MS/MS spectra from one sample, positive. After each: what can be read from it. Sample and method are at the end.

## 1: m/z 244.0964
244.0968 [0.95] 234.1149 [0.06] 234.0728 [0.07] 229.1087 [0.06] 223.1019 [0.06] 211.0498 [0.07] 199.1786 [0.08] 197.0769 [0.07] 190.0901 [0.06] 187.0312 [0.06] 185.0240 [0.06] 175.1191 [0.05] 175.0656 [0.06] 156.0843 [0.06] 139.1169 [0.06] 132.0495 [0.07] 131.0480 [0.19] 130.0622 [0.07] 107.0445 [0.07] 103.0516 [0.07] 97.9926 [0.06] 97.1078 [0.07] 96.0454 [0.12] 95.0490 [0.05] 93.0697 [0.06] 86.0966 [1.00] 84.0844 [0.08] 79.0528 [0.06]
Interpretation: Ion formula probably C14H14NO3+. tR 139 s.

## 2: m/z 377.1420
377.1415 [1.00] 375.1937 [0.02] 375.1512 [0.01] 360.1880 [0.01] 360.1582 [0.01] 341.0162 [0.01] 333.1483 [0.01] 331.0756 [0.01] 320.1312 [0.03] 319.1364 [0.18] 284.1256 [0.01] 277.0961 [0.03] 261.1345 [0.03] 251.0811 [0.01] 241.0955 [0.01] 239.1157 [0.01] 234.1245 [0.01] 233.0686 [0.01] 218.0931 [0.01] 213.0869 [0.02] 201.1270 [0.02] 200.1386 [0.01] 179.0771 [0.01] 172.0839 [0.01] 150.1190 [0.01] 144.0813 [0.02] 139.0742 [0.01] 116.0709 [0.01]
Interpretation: Ion formula probably C14H26NaO10+. A better scan would help confirm this. (p = 0.82). tR 142 s.
Assigned peaks: 377.1415: C14H26NaO10+ precursor | 319.1364: C12H24NaO8+ | 201.1270: C14H17O+ | 139.0742: C8H11O2+

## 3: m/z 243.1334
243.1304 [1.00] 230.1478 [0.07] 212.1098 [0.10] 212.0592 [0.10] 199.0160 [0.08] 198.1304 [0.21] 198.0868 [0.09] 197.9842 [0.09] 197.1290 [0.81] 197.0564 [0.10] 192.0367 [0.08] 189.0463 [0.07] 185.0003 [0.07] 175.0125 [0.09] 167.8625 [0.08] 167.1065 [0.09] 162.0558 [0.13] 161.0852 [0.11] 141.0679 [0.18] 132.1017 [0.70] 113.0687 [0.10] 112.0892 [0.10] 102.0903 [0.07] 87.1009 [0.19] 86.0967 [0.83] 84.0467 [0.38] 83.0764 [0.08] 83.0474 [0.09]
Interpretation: Low-mass fragments fit 132.1017 C6H14NO2+, 86.0967 C5H12N+. Often a marker: 86.0967 (leucine or isoleucine immonium); isomers are possible. tR 143 s.

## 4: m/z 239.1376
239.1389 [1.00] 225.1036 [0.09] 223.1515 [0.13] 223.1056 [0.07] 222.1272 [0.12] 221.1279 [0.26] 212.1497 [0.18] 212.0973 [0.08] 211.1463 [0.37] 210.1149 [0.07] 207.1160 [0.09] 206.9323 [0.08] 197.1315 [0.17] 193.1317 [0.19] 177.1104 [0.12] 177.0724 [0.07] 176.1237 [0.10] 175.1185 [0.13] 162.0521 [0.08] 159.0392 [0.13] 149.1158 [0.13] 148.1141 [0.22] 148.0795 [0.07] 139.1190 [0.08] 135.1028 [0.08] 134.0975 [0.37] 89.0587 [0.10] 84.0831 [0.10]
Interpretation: Ion formula C12H19N2O3+; adduct and structure open. A better scan would help confirm this. tR 143 s.

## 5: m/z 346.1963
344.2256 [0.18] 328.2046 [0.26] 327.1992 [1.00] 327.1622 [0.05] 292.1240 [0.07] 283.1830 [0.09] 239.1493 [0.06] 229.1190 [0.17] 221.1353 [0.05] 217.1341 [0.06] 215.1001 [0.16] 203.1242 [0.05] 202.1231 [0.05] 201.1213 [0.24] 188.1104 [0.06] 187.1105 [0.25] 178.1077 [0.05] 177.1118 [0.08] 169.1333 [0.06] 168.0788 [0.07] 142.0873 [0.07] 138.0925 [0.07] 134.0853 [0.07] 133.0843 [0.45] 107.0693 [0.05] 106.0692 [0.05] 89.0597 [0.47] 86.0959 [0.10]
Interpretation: Ion formula probably C15H28N3O6+. A better scan would help confirm this. Some main peaks are unassigned, so the spectrum may be mixed. tR 143 s.

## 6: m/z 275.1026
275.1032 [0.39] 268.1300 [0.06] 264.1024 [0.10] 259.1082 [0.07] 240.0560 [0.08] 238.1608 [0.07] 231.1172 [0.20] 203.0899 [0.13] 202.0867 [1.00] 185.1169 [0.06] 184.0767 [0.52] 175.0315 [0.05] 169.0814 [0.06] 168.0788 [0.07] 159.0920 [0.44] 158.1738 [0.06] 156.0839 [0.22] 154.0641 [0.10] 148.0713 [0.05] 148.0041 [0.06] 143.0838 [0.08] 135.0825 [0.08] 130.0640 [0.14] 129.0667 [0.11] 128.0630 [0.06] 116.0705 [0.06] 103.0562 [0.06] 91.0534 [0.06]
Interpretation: Low-mass fragments fit 159.0920 C10H11N2+, 116.0705 C5H10NO2+, 91.0534 C7H7+. Often a marker: 159.0920 (tryptophan immonium); isomers are possible. tR 146 s.

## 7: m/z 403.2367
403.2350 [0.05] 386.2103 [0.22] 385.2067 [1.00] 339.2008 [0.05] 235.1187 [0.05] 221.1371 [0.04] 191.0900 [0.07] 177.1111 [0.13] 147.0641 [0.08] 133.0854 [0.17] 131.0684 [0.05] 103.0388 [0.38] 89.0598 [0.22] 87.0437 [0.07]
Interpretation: Reads as magnesium adduct ion (MgC14H36N4O6Na+). (p = 0.73). tR 149 s.

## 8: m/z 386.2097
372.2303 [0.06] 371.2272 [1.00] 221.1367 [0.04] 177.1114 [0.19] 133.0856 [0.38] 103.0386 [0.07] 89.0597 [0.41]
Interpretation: Reads as magnesium adduct ion (MgC13H34N2O9+). A better scan would help confirm this. (p = 0.73). tR 150 s.

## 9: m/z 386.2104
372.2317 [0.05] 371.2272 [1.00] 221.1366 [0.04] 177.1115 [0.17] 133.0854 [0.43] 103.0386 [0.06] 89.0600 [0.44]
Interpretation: Reads as magnesium adduct ion (MgC13H34N2O9+). A better scan would help confirm this. (p = 0.73). tR 150 s.

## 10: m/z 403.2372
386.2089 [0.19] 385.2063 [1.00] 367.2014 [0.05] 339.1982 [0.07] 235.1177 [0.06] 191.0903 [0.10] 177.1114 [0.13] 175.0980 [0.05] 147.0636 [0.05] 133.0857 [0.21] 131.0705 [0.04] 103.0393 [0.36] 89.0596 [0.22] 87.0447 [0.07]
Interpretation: Reads as magnesium adduct ion (MgC14H36N4O6Na+). (p = 0.73). tR 151 s.

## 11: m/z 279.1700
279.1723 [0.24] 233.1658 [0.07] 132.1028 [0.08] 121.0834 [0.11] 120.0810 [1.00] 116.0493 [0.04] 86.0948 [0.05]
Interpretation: Ion C15H23N2O3+, likely [M+H]+ of C15H22N2O3; structure open. Class: Carboxylic acids and derivatives. A better scan would help confirm this. (p = 0.91). tR 153 s.
Candidates for C15H22N2O3 [M+H]+, with the chance of each: H-Phe-Leu-OH, CC(C)CC(NC(=O)C(N)Cc1ccccc1)C(=O)O (0.12) | Phenylalanylisoleucine, CCC(C)C(NC(=O)C(N)Cc1ccccc1)C(=O)O (0.03) | other (0.85)
Assigned peaks: 279.1723: C15H23N2O3+ precursor | 120.0810: C8H10N+ | 116.0493: C8H6N+

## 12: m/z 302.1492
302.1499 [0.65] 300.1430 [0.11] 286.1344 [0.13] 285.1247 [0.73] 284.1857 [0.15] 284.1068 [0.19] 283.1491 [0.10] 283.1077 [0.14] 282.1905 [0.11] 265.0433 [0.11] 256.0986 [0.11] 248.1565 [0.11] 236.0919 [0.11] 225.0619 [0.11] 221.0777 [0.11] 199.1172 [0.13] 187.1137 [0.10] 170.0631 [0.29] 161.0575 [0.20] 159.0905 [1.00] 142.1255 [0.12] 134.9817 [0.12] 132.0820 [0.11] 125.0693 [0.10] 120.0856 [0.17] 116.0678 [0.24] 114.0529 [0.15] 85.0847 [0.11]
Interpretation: [M+H]+ of C16H19N3O3; probably trp-pro, NC(Cc1c[nH]c2ccccc12)C(=O)N1CCCC1C(=O)O or a near isomer. tR 153 s.

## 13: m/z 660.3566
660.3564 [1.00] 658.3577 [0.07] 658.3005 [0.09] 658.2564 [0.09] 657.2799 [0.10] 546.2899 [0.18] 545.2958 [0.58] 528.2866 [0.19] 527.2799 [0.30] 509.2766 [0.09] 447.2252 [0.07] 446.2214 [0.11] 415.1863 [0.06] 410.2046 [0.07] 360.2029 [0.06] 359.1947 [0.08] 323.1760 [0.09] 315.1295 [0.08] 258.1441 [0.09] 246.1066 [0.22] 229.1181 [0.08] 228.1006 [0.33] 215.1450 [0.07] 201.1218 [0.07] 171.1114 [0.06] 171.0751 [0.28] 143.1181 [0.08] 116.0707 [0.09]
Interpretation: Low-mass fragments fit 143.1181 C7H15N2O+, 116.0707 C5H10NO2+. tR 154 s.

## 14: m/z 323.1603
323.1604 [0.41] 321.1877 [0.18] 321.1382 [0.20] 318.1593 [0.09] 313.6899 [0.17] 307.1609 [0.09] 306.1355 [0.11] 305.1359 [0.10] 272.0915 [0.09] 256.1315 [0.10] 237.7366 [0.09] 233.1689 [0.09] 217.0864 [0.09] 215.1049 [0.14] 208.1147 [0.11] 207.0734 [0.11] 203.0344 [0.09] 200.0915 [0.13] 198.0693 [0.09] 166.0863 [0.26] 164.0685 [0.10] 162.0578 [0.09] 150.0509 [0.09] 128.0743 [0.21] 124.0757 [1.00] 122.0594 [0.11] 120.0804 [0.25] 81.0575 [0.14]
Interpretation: Ion formula probably C16H23N2O5+. (p = 0.58). tR 154 s.
Assigned peaks: 323.1604: C16H23N2O5+ precursor | 217.0864: C13H13O3+ | 200.0915: C9H14NO4+ | 166.0863: C9H12NO2+ | 124.0757: C7H10NO+ | 122.0594: C7H8NO+ | 120.0804: C8H10N+

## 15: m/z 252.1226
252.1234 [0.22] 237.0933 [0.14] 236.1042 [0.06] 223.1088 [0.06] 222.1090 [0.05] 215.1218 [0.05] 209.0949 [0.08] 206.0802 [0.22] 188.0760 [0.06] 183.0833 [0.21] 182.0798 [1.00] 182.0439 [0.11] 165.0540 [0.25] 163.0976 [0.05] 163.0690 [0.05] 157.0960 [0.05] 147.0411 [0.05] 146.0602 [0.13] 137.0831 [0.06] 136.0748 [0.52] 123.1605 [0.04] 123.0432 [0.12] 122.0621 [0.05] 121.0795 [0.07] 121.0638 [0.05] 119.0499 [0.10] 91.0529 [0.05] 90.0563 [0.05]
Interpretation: Ion C13H18NO4+, likely [M+H]+ of C13H17NO4; structure open. Class: Carboxylic acids and derivatives. (p = 0.83). tR 154 s.
Candidates for C13H17NO4 [M+H]+, with the chance of each: Tyr-C4:0, CCCC(=O)NC(Cc1ccc(O)cc1)C(=O)O (0.32) | CC(C)C(=O)NC(Cc1ccc(O)cc1)C(=O)O (0.15) | other (0.53)
Assigned peaks: 252.1234: C13H18NO4+ precursor | 206.0802: C11H12NO3+ | 182.0439: C8H8NO4+ | 165.0540: C9H9O3+ | 146.0602: C9H8NO+ | 136.0748: C8H10NO+ | 123.0432: C7H7O2+ | 121.0638: C8H9O+ | 119.0499: C8H7O+

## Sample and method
Species: Homo sapiens
MS platform: maXis
Study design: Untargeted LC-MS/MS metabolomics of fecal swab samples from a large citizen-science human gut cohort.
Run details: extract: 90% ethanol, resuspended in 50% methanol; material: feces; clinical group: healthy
Project: AmericanGut3K dataset
